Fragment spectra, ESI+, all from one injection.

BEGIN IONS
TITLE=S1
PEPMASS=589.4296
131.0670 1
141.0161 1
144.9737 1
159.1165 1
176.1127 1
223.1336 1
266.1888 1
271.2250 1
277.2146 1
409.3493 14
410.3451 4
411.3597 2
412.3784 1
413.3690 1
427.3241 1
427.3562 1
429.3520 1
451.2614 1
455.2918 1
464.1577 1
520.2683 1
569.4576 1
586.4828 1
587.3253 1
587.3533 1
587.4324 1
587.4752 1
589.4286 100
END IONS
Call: Ion formula probably C30H62NaO9+. Another ion of the same compound would help confirm this. Observed at 7.0 min.

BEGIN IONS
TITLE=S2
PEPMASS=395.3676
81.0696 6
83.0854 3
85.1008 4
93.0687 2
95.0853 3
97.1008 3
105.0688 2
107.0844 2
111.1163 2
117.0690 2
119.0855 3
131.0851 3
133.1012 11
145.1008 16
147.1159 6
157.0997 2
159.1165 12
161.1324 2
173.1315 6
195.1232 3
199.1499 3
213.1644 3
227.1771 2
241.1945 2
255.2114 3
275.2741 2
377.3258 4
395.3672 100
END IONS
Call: Fragments: 173.1315 C13H17+, 159.1165 C12H15+, 147.1159 C11H15+, 145.1008 C11H13+, 133.1012 C10H13+, 81.0696 C6H9+. Ion formula probably C29H47+. Class: Steroids and steroid derivatives. Observed at 7.0 min.
Structure candidates, most likely first: Ikshusterol, CCC(CCC(C)C1CCC2C3C(O)C=C4CC(O)CCC4(C)C3CCC12C)C(C)C as [M+H-2H2O]+, p=0.19; Stigmast-4-ene-3,6-diol, CCC(CCC(C)C1CCC2C3CC(O)C4=CC(O)CCC4(C)C3CCC12C)C(C)C as [M+H-2H2O]+, p=0.04; CCC(CCC(C)C1CCC2C3C=CC4=CC=CCC4(C)C3CCC12C)C(C)C as [M+H]+, p=0.04; none of these, p=0.73

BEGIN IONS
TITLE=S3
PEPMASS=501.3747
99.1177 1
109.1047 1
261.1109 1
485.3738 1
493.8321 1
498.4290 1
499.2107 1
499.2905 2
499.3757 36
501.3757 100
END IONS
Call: Ion formula probably C26H54NaO7+. Another ion of the same compound would help confirm this. Observed at 7.0 min.

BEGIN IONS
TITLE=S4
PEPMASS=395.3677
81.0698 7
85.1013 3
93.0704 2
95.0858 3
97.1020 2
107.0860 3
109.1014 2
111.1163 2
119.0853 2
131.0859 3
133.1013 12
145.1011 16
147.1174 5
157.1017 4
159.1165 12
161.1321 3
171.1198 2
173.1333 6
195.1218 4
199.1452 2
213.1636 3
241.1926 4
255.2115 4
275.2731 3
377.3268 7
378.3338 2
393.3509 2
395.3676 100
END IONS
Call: Ion formula probably C29H47+. A better scan would help confirm this. Observed at 6.9 min.
Structure candidates, most likely first: Ikshusterol, CCC(CCC(C)C1CCC2C3C(O)C=C4CC(O)CCC4(C)C3CCC12C)C(C)C as [M+H-2H2O]+, p=0.11; CCC(CCC(C)C1CCC2C3C=CC4=CC=CCC4(C)C3CCC12C)C(C)C as [M+H]+, p=0.08; CC=C(CCC(C)C1CCC2C3CC=C4C=CCCC4(C)C3CCC12C)C(C)C as [M+H]+, p=0.05; none of these, p=0.76

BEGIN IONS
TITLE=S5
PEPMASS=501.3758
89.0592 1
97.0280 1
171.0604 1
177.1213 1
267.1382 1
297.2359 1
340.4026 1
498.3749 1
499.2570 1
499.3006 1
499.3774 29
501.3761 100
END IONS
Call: Ion formula probably C26H54NaO7+. Another ion of the same compound would help confirm this. Observed at 7.0 min.

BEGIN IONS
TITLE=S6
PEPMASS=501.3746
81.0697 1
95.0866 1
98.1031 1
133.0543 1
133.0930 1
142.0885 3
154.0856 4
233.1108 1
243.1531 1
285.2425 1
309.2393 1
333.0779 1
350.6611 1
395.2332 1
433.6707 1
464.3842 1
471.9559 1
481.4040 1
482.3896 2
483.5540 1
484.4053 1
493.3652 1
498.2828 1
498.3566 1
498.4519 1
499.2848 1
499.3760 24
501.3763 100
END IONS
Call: Ion formula probably C26H54NaO7+. Another ion of the same compound would help confirm this. Observed at 7.0 min.

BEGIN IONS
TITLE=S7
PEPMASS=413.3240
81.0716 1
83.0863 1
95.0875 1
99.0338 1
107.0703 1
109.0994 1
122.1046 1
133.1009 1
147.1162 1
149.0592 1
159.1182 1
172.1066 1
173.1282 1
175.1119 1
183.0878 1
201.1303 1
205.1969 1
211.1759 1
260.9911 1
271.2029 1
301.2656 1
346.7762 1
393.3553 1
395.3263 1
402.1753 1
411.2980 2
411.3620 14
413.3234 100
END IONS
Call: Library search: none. No formula scored well. Fragments with one fitting formula: 147.1162 C11H15+, 133.1009 C10H13+, 83.0863 C6H11+. Observed at 7.0 min.

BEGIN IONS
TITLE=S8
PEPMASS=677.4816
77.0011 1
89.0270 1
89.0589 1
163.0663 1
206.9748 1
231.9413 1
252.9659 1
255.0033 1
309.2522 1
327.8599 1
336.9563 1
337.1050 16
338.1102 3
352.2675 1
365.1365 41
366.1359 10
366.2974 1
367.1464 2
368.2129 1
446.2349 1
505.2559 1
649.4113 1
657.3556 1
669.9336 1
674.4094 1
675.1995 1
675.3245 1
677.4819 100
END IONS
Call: Ion formula probably C34H70NaO11+. Another ion of the same compound would help confirm this. Observed at 7.0 min.

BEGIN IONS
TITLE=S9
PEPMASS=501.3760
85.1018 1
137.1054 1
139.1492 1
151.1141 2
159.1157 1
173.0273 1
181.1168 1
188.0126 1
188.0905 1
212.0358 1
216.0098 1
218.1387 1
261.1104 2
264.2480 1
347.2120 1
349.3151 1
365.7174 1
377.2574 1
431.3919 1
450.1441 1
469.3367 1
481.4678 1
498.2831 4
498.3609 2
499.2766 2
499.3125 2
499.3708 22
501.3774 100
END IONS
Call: Ion formula probably C26H54NaO7+. Another ion of the same compound would help confirm this. Observed at 6.9 min.

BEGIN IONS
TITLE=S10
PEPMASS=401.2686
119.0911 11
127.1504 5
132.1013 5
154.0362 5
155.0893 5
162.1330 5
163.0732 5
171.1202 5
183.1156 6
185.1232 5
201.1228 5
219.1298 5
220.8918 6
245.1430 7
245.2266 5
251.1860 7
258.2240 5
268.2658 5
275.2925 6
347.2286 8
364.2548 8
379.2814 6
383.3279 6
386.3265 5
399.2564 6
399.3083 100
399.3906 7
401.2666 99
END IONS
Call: Ion formula probably C23H38NaO4+. Another ion of the same compound would help confirm this. Observed at 7.1 min.

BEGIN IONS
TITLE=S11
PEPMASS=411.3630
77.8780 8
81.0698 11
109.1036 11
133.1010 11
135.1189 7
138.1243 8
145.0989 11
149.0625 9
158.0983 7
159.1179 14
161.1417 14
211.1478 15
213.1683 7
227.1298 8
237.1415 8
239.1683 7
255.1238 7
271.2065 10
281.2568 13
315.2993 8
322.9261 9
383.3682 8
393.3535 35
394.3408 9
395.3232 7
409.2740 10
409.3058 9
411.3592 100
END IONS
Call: Fragment formulas: 271.2065 C19H27O+, 211.1478 C16H19+, 133.1010 C10H13+, 81.0698 C6H9+. Ion formula probably C29H47O+. Observed at 7.1 min.

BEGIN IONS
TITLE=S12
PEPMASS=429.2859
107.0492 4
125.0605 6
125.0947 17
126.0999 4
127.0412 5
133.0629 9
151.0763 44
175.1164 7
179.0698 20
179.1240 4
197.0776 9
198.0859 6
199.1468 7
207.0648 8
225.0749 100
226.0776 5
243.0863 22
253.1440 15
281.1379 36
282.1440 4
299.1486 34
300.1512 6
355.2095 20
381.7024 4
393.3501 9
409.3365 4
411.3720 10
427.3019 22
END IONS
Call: Ion C23H41O7+, likely [M+H]+ of C23H40O7; structure open. A better scan would help confirm this. Observed at 7.0 min.

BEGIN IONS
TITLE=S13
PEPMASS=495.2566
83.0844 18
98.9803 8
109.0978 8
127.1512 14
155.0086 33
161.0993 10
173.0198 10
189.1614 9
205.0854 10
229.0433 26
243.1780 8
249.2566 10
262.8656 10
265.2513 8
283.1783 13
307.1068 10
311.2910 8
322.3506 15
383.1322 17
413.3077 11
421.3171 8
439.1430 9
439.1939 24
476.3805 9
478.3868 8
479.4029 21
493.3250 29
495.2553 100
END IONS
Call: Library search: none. No formula scored well. Precursor loses C4H8 to 439.1939. Fragments with one fitting formula: 83.0844 C6H11+. Observed at 7.1 min.

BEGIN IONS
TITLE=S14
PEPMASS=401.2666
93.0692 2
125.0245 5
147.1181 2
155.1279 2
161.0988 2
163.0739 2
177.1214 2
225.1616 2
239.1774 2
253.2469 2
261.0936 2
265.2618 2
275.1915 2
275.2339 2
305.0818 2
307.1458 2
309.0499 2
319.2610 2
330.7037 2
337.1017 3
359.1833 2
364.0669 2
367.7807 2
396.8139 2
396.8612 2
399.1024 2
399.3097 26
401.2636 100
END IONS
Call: Composition C23H38NaO4+; not identified further. Another ion of the same compound would help confirm this. Observed at 7.1 min.

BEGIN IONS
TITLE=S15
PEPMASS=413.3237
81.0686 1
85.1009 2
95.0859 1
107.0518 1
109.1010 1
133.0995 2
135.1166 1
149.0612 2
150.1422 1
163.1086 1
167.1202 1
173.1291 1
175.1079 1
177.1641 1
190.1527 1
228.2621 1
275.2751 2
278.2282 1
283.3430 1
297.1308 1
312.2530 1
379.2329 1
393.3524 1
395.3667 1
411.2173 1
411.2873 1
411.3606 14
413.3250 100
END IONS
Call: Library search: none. No formula scored well. Fragments with one fitting formula: 109.1010 C8H13+, 95.0859 C7H11+, 85.1009 C6H13+. Observed at 7.1 min.

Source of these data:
Sample origin: Homo sapiens
Mass spectrometer: maXis
Preparation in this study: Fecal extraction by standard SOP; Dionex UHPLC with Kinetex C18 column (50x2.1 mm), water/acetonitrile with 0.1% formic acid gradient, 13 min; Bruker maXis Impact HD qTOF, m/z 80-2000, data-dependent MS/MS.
Material: feces
Study: Danone fermentation study
Repository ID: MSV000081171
